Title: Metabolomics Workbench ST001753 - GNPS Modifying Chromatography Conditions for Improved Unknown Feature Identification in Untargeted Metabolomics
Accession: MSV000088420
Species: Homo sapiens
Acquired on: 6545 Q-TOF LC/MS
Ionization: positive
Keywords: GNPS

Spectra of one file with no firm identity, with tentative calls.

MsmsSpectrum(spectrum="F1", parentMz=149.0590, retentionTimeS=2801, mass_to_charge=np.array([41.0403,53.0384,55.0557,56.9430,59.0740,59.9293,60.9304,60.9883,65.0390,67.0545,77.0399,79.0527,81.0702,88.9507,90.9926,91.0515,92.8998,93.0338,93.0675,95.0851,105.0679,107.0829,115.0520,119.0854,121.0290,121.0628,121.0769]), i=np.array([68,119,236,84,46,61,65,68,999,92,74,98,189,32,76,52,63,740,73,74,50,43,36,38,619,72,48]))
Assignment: Tentative composition C9H9O2+. This spectrum alone may not be enough to confirm it.
Peak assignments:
- 121.0290 C7H5O2+ (loss of C2H4)
- 93.0338 C6H5O+ (loss of C3H4O)
- 67.0545 C5H7+ (loss of C4H2O2)
- 65.0390 C5H5+ (loss of C4H4O2)
- 53.0384 C4H5+ (loss of C5H4O2)

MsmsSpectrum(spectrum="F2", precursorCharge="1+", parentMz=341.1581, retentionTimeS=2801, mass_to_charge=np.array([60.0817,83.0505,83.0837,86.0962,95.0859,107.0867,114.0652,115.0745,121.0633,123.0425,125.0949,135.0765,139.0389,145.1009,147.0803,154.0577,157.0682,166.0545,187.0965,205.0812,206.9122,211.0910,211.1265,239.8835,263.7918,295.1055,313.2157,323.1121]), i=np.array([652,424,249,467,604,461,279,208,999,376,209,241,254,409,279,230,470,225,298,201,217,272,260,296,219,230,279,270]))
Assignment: By mass alone: 145.1009 C11H13+, 114.0652 C4H8N3O+, 95.0859 C7H11+, 86.0962 C5H12N+, 60.0817 C3H10N+. Commonly read as 86.0962 (leucine or isoleucine immonium), though other structures fit. Formula: undetermined. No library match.

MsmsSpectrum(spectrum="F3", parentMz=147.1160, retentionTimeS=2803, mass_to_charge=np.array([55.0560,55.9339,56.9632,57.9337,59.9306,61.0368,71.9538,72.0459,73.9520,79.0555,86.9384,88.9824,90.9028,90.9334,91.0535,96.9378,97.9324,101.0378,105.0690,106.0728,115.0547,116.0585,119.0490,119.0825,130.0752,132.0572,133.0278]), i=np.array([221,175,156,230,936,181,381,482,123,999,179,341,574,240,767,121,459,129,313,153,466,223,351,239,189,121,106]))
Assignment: Tentative composition C11H15+. This spectrum alone may not be enough to confirm it. Some main peaks are unassigned, so the spectrum may be mixed.

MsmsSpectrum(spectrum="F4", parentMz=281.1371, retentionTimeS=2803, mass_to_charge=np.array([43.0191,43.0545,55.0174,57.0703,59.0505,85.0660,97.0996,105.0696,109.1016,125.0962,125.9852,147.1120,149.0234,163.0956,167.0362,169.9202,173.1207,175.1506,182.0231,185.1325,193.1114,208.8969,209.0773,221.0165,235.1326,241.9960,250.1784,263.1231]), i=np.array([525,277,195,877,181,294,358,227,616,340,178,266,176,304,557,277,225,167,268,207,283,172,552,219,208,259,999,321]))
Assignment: Tentative composition C15H21O5+.

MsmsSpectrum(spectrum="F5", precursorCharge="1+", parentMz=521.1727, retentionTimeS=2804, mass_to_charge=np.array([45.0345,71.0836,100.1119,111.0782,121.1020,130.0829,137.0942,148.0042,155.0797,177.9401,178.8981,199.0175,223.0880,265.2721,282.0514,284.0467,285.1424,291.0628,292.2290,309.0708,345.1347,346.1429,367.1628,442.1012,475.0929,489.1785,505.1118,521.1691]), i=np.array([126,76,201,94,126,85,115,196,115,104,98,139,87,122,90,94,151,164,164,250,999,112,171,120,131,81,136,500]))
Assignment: By mass alone: 121.1020 C9H13+, 100.1119 C6H14N+, 45.0345 C2H5O+. Formula: undetermined. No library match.

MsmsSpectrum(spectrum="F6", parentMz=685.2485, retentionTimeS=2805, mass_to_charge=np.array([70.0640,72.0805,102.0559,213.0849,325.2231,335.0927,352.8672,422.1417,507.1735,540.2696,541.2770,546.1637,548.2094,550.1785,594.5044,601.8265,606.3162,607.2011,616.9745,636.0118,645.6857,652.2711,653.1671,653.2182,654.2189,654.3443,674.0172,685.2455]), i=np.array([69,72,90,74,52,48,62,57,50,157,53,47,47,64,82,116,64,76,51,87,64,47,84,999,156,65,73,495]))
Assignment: Mass differences fit CH4O to 653.2182. By mass alone: 102.0559 C4H8NO2+, 72.0805 C4H10N+, 70.0640 C4H8N+. Formula: undetermined. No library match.

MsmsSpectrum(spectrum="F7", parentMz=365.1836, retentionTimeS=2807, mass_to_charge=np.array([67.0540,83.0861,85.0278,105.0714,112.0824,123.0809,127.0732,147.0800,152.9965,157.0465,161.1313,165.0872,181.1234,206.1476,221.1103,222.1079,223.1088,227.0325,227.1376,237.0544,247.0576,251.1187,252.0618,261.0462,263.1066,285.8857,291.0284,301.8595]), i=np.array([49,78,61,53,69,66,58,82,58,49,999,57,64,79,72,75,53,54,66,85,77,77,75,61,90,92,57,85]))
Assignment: By mass alone: 123.0809 C8H11O+, 85.0278 C4H5O2+, 83.0861 C6H11+. Formula: undetermined. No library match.

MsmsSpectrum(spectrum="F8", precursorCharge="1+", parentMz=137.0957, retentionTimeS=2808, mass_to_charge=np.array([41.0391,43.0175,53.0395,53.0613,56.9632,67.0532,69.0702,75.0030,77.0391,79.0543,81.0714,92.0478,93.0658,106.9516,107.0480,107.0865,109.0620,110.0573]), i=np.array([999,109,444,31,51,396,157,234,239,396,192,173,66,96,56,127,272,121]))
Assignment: C9H13O+; most likely C9H12O as [M+H]+. No structure assigned.
Peak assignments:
- 107.0865 C8H11+ (loss of CH2O)
- 107.0480 C7H7O+ (loss of C2H6)
- 79.0543 C6H7+ (loss of C3H6O)
- 77.0391 C6H5+ (loss of C3H8O)
- 69.0702 C5H9+ (loss of C4H4O)
- 67.0532 C5H7+ (loss of C4H6O)
- 53.0395 C4H5+ (loss of C5H8O)
- 43.0175 C2H3O+ (loss of C7H10)
- 41.0391 C3H5+ (loss of C6H8O)
Chance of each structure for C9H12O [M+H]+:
- 29% (Ethoxymethyl)benzene, CCOCc1ccccc1
- 7% nonatrienal, CCC=CC=CC=CC=O
- 4% 4-ethynyl-1-methyl-7-oxabicyclo[4.1.0]heptane, C#CC1CCC2(C)OC2C1
- 60% none of these

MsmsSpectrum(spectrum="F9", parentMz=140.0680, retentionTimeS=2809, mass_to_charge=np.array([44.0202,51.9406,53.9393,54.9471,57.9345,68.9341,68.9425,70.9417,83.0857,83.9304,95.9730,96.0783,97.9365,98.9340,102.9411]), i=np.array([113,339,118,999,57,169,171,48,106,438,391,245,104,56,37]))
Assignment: Mass differences fit CO2 to 96.0783. Formula: undetermined. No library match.

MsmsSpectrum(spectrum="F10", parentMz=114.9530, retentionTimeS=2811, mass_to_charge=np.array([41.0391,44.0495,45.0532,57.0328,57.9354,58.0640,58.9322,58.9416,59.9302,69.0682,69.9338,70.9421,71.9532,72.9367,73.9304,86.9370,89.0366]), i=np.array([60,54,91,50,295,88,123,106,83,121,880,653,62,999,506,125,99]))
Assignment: Reads as inorganic or metal-containing ion.

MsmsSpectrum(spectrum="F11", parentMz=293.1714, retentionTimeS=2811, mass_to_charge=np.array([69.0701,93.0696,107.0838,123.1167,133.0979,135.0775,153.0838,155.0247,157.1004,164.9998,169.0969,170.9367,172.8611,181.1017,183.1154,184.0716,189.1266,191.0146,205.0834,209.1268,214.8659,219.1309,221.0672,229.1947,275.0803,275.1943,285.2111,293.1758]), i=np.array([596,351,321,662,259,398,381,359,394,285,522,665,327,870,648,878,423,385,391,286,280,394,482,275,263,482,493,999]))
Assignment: By mass alone: 123.1167 C9H15+, 93.0696 C7H9+, 69.0701 C5H9+. Formula: undetermined. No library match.

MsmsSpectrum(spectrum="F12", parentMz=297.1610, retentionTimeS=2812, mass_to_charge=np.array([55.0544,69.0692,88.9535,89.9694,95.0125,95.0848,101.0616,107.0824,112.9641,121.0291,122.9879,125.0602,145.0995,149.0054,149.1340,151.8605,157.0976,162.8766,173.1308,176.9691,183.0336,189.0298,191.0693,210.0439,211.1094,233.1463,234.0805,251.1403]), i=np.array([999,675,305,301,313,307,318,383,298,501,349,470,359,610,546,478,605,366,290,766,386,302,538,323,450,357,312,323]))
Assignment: By mass alone: 125.0602 C7H9O2+, 95.0125 C5H3O2+, 69.0692 C5H9+, 55.0544 C4H7+. Formula: undetermined. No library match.

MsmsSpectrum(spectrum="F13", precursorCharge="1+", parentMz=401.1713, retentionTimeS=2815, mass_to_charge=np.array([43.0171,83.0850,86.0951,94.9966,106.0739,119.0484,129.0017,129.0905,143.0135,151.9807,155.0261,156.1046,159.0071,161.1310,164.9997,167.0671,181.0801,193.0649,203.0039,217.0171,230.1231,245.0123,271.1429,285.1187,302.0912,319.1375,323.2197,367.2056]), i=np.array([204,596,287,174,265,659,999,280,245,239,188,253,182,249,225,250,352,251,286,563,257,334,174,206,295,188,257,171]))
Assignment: By mass alone: 86.0951 C5H12N+, 83.0850 C6H11+, 43.0171 C2H3O+. Commonly read as 86.0951 (leucine or isoleucine immonium), though other structures fit. Formula: undetermined. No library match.

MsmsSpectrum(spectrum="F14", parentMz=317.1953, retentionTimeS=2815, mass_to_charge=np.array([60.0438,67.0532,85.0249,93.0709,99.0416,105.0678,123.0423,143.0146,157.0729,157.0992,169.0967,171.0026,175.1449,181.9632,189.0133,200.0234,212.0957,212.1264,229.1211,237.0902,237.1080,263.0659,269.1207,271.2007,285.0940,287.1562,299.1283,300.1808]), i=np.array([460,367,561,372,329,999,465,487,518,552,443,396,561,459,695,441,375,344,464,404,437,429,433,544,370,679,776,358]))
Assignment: By mass alone: 93.0709 C7H9+, 60.0438 C2H6NO+. Formula: undetermined. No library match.

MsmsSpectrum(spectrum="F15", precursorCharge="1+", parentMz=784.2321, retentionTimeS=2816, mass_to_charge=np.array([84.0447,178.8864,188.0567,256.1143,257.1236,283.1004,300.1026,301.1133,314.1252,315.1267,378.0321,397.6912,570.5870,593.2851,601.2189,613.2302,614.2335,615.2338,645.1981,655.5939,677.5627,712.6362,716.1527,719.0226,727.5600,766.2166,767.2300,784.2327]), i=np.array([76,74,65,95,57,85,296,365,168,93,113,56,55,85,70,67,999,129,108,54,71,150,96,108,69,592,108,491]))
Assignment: Mass differences fit H2O to 766.2166. By mass alone: 84.0447 C4H6NO+. Formula: undetermined. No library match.
